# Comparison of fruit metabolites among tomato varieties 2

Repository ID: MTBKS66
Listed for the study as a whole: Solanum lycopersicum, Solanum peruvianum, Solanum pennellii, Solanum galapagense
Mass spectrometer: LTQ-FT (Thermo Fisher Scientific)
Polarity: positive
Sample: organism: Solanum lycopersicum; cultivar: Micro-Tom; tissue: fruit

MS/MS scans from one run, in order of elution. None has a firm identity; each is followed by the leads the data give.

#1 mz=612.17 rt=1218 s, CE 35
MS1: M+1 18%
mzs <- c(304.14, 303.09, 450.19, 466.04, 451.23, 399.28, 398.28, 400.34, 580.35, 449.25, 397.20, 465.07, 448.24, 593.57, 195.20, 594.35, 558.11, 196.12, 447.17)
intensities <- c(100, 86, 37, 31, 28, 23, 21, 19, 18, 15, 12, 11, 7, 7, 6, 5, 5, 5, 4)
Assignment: Ion formula probably C27H31O16+. What was isolated is the M+1 isotope of that ion.

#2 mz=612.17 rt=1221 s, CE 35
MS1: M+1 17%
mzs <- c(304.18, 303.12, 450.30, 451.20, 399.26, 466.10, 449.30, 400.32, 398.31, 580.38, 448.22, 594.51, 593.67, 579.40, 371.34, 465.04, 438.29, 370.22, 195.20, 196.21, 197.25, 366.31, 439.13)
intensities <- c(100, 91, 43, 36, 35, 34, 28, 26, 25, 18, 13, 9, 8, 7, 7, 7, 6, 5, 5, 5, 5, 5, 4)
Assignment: Ion formula probably C27H31O16+. What was isolated is the M+1 isotope of that ion.

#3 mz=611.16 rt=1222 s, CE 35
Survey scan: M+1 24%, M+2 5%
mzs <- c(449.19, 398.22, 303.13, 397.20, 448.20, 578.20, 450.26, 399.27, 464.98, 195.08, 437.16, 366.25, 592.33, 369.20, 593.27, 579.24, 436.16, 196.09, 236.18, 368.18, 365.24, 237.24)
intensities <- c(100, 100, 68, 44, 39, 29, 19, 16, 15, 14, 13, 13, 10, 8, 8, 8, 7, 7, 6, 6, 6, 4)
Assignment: Ion formula probably C27H31O16+. This scan alone may not settle the call.

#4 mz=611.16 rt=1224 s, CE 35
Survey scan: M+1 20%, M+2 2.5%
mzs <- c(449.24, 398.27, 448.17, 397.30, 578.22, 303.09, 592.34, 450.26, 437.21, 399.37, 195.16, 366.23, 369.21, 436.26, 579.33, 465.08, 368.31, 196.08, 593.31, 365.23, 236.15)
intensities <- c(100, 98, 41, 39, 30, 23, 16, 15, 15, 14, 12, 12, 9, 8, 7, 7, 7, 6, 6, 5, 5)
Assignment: Ion formula probably C27H31O16+. This scan alone may not settle the call.

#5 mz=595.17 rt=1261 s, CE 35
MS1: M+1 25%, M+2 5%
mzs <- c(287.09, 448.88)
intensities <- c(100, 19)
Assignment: Ion formula probably C27H31O15+. This scan alone may not settle the call.
Chance of each structure for C27H31O15 [M]+: Cyanidin-3-O-rutinoside, CC1OC(OCC2OC(Oc3cc4c(O)cc(O)cc4[o+]c3-c3ccc(O)c(O)c3)C(O)C(O)C2O)C(O)C(O)C1O, p=0.26; other, p=0.74

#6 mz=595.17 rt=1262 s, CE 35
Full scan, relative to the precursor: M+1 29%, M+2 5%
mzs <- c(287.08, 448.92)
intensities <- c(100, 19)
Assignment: Ion formula probably C27H31O15+. This scan alone may not settle the call.
Chance of each structure for C27H31O15 [M]+: Cyanidin-3-O-rutinoside, CC1OC(OCC2OC(Oc3cc4c(O)cc(O)cc4[o+]c3-c3ccc(O)c(O)c3)C(O)C(O)C2O)C(O)C(O)C1O, p=0.26; other, p=0.74

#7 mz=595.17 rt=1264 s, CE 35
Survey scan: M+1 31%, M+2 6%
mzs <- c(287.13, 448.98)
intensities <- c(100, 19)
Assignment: Ion formula probably C27H31O15+. This scan alone may not settle the call.

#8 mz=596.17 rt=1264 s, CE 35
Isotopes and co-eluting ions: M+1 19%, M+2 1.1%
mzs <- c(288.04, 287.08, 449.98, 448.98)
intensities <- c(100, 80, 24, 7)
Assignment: Ion formula probably C27H31O15+. What was isolated is the M+1 isotope of that ion.

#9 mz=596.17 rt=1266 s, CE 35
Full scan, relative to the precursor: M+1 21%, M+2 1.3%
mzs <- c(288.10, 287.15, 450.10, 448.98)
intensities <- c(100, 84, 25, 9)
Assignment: Ion formula probably C27H31O15+. What was isolated is the M+1 isotope of that ion.

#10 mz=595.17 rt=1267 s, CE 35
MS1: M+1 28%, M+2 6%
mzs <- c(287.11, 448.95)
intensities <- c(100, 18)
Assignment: Ion formula C27H31O15+; adduct and structure open. This scan alone may not settle the call.
Chance of each structure: Cyanidin-3-O-rutinoside, CC1OC(OCC2OC(Oc3cc4c(O)cc(O)cc4[o+]c3-c3ccc(O)c(O)c3)C(O)C(O)C2O)C(O)C(O)C1O as [M]+, p=0.39; kaempferol-3-O-rutinoside, CC1OC(OCC2OC(Oc3c(-c4ccc(O)cc4)oc4cc(O)cc(O)c4c3=O)C(O)C(O)C2O)C(O)C(O)C1O as [M+H]+, p=0.03; CC1OC(OC2C(CO)OC(Oc3cc4c(O)cc(O)cc4[o+]c3-c3ccc(O)c(O)c3)C(O)C2O)C(O)C(O)C1O as [M]+, p=0.03; CC1OC(OC2C(Oc3cc4c(O)cc(O)cc4[o+]c3-c3ccc(O)c(O)c3)OC(CO)C(O)C2O)C(O)C(O)C1O as [M]+, p=0.03; other, p=0.52

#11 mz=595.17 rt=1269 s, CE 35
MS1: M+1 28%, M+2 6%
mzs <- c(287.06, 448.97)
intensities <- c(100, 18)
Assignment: Tentatively Cyanidin-3-O-rutinoside, CC1OC(OCC2OC(Oc3cc4c(O)cc(O)cc4[o+]c3-c3ccc(O)c(O)c3)C(O)C(O)C2O)C(O)C(O)C1O or a related isomer (C27H31O15, [M]+).
Chance of each structure: Cyanidin-3-O-rutinoside, CC1OC(OCC2OC(Oc3cc4c(O)cc(O)cc4[o+]c3-c3ccc(O)c(O)c3)C(O)C(O)C2O)C(O)C(O)C1O as [M]+, p=0.49; kaempferol-3-O-rutinoside, CC1OC(OCC2OC(Oc3c(-c4ccc(O)cc4)oc4cc(O)cc(O)c4c3=O)C(O)C(O)C2O)C(O)C(O)C1O as [M+H]+, p=0.04; CC1OC(OC2C(CO)OC(Oc3cc4c(O)cc(O)cc4[o+]c3-c3ccc(O)c(O)c3)C(O)C2O)C(O)C(O)C1O as [M]+, p=0.04; CC1OC(OC2C(Oc3cc4c(O)cc(O)cc4[o+]c3-c3ccc(O)c(O)c3)OC(CO)C(O)C2O)C(O)C(O)C1O as [M]+, p=0.03; other, p=0.40

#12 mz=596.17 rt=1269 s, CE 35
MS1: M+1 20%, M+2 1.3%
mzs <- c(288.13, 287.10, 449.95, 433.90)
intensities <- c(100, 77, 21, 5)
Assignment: Ion formula C27H31O15+; adduct and structure open. What was isolated is the M+1 isotope of that ion.

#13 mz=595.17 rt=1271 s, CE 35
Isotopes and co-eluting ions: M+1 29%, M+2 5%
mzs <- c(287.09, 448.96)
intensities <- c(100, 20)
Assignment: Ion formula C27H31O15+; adduct and structure open. Class: Flavonoids. This scan alone may not settle the call.
Chance of each structure: Cyanidin-3-O-rutinoside, CC1OC(OCC2OC(Oc3cc4c(O)cc(O)cc4[o+]c3-c3ccc(O)c(O)c3)C(O)C(O)C2O)C(O)C(O)C1O as [M]+, p=0.39; kaempferol-3-O-rutinoside, CC1OC(OCC2OC(Oc3c(-c4ccc(O)cc4)oc4cc(O)cc(O)c4c3=O)C(O)C(O)C2O)C(O)C(O)C1O as [M+H]+, p=0.03; CC1OC(OC2C(CO)OC(Oc3cc4c(O)cc(O)cc4[o+]c3-c3ccc(O)c(O)c3)C(O)C2O)C(O)C(O)C1O as [M]+, p=0.03; CC1OC(OC2C(Oc3cc4c(O)cc(O)cc4[o+]c3-c3ccc(O)c(O)c3)OC(CO)C(O)C2O)C(O)C(O)C1O as [M]+, p=0.03; other, p=0.52

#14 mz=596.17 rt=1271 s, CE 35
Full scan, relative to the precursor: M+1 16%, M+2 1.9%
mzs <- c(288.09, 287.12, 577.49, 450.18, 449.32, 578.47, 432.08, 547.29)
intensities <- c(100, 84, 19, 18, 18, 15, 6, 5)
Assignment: Ion formula C27H31O15+; adduct and structure open. What was isolated is the M+1 isotope of that ion.

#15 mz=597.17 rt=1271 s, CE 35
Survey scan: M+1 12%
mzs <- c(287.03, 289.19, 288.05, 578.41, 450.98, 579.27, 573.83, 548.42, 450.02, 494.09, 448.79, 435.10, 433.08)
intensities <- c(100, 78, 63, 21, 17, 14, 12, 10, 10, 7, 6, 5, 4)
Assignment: Ion formula probably C27H31O15+. What was isolated is the M+2 isotope of that ion.

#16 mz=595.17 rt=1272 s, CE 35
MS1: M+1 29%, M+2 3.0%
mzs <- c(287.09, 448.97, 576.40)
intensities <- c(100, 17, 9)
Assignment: Tentatively Cyanidin-3-O-rutinoside, CC1OC(OCC2OC(Oc3cc4c(O)cc(O)cc4[o+]c3-c3ccc(O)c(O)c3)C(O)C(O)C2O)C(O)C(O)C1O or a related isomer (C27H31O15, [M]+). Class: Flavonoids. This scan alone may not settle the call.
Chance of each structure for C27H31O15 [M]+: Cyanidin-3-O-rutinoside, CC1OC(OCC2OC(Oc3cc4c(O)cc(O)cc4[o+]c3-c3ccc(O)c(O)c3)C(O)C(O)C2O)C(O)C(O)C1O, p=0.52; other, p=0.48
